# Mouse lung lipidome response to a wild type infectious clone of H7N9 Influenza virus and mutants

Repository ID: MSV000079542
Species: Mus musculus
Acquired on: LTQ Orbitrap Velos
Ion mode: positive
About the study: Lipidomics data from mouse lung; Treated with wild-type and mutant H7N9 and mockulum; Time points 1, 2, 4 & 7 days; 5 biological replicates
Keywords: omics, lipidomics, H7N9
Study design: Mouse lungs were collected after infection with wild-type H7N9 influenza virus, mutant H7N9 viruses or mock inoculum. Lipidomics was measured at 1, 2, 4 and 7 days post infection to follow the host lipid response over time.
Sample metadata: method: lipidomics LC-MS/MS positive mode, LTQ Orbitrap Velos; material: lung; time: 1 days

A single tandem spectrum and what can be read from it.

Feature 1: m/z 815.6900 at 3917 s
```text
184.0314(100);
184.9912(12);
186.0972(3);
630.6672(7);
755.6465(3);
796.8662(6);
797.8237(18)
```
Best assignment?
A weak lead: SM 42:2;O2, C47H93N2O6P, [M+H]+. What was isolated is the M+2 isotope of that ion.
